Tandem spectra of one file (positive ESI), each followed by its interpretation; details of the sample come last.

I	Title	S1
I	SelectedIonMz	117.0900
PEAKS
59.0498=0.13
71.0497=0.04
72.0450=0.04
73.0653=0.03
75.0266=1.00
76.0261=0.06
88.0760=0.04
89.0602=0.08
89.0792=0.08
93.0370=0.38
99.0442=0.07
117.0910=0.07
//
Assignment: Likely formula C6H12O2 ([M+H]+, ion C6H13O2+). Some main peaks are unassigned, so the spectrum may be mixed. tR 272 s.

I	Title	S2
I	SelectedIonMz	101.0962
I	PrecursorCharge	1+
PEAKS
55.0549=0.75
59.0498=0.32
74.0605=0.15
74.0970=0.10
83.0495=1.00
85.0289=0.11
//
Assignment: The ion is C6H13O+. This scan alone may not settle the call. tR 270 s.

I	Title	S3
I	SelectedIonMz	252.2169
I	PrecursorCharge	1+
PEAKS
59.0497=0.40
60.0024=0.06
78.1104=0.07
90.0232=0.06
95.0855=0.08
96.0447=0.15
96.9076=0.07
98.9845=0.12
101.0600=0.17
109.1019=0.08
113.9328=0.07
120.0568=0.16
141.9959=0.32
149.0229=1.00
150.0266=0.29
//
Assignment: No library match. No confident formula. tR 270 s.

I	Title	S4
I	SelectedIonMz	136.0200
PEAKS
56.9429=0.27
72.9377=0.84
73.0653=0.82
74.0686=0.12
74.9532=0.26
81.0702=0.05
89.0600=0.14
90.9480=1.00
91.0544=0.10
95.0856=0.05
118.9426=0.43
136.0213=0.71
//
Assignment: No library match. No confident formula. tR 268 s.

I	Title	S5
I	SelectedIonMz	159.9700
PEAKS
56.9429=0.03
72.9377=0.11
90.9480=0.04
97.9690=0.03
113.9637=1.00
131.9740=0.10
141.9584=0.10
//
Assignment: Likely inorganic or metal-containing ion. Estimated probability 0.80. tR 272 s.

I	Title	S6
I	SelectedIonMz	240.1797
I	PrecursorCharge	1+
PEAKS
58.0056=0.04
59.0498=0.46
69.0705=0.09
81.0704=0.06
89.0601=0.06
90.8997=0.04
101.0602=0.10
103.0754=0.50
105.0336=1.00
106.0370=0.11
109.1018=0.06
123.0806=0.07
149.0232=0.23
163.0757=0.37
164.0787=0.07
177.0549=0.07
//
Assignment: The ion is C10H26NO5+. tR 271 s.

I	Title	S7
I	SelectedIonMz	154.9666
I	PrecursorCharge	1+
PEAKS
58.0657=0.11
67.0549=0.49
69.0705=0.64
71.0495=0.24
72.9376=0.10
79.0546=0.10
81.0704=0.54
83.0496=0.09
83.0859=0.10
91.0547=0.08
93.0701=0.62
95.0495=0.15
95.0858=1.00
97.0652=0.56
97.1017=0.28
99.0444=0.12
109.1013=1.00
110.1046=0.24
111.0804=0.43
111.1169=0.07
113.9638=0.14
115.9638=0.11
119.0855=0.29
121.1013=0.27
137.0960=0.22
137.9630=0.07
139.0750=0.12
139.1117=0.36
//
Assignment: Likely iron adduct ion: FeC4H5NO2+. This scan alone may not settle the call. Estimated probability 0.90. tR 277 s.

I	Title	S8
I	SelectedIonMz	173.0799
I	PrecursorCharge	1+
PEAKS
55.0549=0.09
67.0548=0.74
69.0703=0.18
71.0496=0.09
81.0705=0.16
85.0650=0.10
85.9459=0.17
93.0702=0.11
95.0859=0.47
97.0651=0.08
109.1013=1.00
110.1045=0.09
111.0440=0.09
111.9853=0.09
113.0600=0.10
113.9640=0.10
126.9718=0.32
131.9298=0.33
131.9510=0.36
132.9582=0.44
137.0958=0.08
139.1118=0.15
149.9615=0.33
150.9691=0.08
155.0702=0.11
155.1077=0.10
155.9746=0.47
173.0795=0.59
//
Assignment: Tentative composition C8H13O4+. tR 276 s.

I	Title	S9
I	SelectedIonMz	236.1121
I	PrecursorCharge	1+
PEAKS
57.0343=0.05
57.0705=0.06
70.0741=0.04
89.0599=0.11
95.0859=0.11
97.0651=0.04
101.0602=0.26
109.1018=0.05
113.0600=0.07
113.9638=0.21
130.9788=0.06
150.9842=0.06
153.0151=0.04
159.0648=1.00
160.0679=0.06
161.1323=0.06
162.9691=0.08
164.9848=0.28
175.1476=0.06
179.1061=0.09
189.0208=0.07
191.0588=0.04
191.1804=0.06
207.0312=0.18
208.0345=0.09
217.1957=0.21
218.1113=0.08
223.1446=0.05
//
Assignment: [M+NH4]+ of C9H14O6; best candidate, uncertain: triacetin, CC(=O)OCC(COC(C)=O)OC(C)=O. Estimated probability 0.55. tR 276 s.
Peak formulas, by exact mass: 159.0648 C7H11O4+ (loss of C2H7NO2); 113.0600 C6H9O2+; 109.1018 C8H13+; 101.0602 C5H9O2+; 97.0651 C6H9O+; 95.0859 C7H11+; 89.0599 C4H9O2+; 57.0705 C4H9+; 57.0343 C3H5O+
Structure candidates for C9H14O6 [M+NH4]+, most likely first: triacetin, CC(=O)OCC(COC(C)=O)OC(C)=O, p=55%; 1,1-diacetyloxypropan-2-yl acetate, CC(=O)OC(C)C(OC(C)=O)OC(C)=O, p=8%; something else, p=37%

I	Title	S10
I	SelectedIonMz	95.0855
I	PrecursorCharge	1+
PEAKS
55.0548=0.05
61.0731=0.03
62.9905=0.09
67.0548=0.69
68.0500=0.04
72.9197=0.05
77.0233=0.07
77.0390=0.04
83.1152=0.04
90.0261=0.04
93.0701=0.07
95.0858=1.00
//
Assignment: Likely formula C7H12O ([M+H-H2O]+, ion C7H11+). This scan alone may not settle the call. Estimated probability 0.82. tR 277 s.
Peak formulas, by exact mass: 95.0858 C7H11+ precursor; 67.0548 C5H7+ (loss of C2H4); 55.0548 C4H7+ (loss of C3H4)
Structure candidates for C7H12O [M+H-H2O]+, most likely first: 2E,4Z-Heptadien-1-ol, CCC=CC=CCO, p=19%; something else, p=81%

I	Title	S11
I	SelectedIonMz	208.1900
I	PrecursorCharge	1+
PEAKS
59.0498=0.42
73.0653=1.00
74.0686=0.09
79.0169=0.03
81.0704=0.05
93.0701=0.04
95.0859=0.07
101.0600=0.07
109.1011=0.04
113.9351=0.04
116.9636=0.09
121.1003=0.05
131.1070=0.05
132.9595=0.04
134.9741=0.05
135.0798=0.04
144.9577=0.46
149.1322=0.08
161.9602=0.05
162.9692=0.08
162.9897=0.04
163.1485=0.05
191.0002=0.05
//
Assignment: Likely formula C10H22O3 ([M+NH4]+, ion C10H26NO3+). This scan alone may not settle the call. Estimated probability 0.77. tR 268 s.
Peak formulas, by exact mass: 131.1070 C7H15O2+ (loss of C3H11NO); 109.1011 C8H13+ (loss of C2H13NO3); 101.0600 C5H9O2+; 95.0859 C7H11+; 81.0704 C6H9+; 73.0653 C4H9O+; 59.0498 C3H7O+

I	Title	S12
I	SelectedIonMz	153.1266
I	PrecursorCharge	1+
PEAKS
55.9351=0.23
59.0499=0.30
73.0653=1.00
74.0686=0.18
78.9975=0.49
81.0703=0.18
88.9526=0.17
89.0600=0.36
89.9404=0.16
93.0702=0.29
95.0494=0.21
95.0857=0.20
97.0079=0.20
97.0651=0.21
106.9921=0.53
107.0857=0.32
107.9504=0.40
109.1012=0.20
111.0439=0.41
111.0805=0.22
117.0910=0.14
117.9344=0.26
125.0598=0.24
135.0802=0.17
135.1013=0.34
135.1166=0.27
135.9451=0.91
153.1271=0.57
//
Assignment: Likely formula C10H16O ([M+H]+, ion C10H17O+). Some main peaks are unassigned, so the spectrum may be mixed. tR 277 s.

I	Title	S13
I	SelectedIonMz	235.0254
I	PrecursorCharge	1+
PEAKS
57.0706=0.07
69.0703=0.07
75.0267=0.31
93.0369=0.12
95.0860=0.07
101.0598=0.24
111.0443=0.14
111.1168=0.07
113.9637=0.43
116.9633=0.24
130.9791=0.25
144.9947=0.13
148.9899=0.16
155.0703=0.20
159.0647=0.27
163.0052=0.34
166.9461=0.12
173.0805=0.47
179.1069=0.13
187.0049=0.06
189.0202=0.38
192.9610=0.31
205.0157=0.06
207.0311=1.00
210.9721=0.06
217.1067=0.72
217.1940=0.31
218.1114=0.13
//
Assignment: Likely iron adduct ion: FeC7H15O5+. Estimated probability 0.90. tR 277 s.

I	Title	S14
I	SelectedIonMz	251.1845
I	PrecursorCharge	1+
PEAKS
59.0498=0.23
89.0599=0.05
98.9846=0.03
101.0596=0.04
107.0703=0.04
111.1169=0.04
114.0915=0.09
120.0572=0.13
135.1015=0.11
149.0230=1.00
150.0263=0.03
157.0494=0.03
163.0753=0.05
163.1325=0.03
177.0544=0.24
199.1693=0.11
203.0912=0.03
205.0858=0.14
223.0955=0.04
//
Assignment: Tentative composition C12H27O5+. Some main peaks are unassigned, so the spectrum may be mixed. tR 271 s.

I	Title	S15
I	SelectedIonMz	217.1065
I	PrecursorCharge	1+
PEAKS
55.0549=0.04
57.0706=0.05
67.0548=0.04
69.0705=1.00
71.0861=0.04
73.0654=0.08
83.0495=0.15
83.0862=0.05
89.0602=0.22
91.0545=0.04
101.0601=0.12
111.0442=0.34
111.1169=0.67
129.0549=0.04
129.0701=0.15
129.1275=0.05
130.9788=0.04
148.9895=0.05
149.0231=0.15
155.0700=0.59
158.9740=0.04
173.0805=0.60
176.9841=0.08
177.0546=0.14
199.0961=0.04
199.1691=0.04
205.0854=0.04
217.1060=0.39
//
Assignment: Likely formula C10H16O5 ([M+H]+, ion C10H17O5+). Estimated probability 0.87. tR 276 s.
Peak formulas, by exact mass: 217.1060 C10H17O5+ precursor; 199.0961 C10H15O4+ (loss of H2O); 173.0805 C8H13O4+ (loss of C2H4O); 155.0700 C8H11O3+ (loss of C2H6O2); 129.1275 C8H17O+ (loss of C2O4); 129.0549 C6H9O3+ (loss of C4H8O2); 111.1169 C8H15+; 111.0442 C6H7O2+; 101.0601 C5H9O2+; 89.0602 C4H9O2+; 83.0862 C6H11+; 83.0495 C5H7O+; 73.0654 C4H9O+; 69.0705 C5H9+; 67.0548 C5H7+; 57.0706 C4H9+; 55.0549 C4H7+
Structure candidates, most likely first: Lactone G (AA-DEG), O=C1CCCCC(=O)OCCOCCO1 as [M+H]+, p=30%; bis(2-hydroxyethyl) hexanedioate, O=C(CCCCC(=O)OCCO)OCCO as [M+H-H2O]+, p=10%; 6-[2-(2-hydroxyethoxy)ethoxy]-6-oxohexanoic acid, O=C(O)CCCCC(=O)OCCOCCO as [M+H-H2O]+, p=3%; something else, p=57%

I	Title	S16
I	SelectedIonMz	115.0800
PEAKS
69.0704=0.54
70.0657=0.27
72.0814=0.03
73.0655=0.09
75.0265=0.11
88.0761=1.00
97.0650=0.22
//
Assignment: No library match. No confident formula. tR 278 s.

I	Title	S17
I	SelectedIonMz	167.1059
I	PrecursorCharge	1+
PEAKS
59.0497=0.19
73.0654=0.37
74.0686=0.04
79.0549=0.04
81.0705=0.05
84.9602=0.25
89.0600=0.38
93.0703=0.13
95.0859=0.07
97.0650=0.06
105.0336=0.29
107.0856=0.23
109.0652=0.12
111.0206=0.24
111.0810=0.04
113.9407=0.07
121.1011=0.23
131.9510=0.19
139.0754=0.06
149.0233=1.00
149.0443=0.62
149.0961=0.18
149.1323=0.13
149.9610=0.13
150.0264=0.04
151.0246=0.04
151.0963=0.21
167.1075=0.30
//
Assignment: Likely formula C10H14O2 ([M+H]+, ion C10H15O2+). tR 277 s.

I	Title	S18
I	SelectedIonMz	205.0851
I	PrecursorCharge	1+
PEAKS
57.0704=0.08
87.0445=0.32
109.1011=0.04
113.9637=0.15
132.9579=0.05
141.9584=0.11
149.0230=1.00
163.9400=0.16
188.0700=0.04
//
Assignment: Likely Monobutyl phthalate, CCCCOC(=O)c1ccccc1C(=O)O (C12H14O4, [M+H-H2O]+). This scan alone may not settle the call. Estimated probability 0.71. tR 279 s.
Peak formulas, by exact mass: 149.0230 C8H5O3+ from *C(=O)c1ccccc1C(=O)O; 87.0445 C4H7O2+; 57.0704 C4H9+ from *CCCC
Structure candidates for C12H14O4 [M+H-H2O]+, most likely first: Monobutyl phthalate, CCCCOC(=O)c1ccccc1C(=O)O, p=71%; Diethyl phthalate, CCOC(=O)c1ccccc1C(=O)OCC, p=8%; something else, p=21%

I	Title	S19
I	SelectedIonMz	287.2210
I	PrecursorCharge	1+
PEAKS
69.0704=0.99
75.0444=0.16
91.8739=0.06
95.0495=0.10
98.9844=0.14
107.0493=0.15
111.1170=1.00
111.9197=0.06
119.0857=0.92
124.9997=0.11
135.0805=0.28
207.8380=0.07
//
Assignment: Likely 2,2,4-Trimethyl-1,3-pentadienol diisobutyrate, CC(C)C(=O)OCC(C)(C)C(OC(=O)C(C)C)C(C)C (C16H30O4, [M+H]+). Estimated probability 0.79. tR 273 s.
Peak formulas, by exact mass: 135.0805 C9H11O+; 119.0857 C9H11+; 111.1170 C8H15+; 107.0493 C7H7O+; 95.0495 C6H7O+; 75.0444 C3H7O2+; 69.0704 C5H9+
Structure candidates for C16H30O4 [M+H]+, most likely first: 2,2,4-Trimethyl-1,3-pentadienol diisobutyrate, CC(C)C(=O)OCC(C)(C)C(OC(=O)C(C)C)C(C)C, p=79%; something else, p=21%

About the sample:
Organisms in the study include: Bacteria, Fungi
Instrument: Q Exactive Plus
Preparation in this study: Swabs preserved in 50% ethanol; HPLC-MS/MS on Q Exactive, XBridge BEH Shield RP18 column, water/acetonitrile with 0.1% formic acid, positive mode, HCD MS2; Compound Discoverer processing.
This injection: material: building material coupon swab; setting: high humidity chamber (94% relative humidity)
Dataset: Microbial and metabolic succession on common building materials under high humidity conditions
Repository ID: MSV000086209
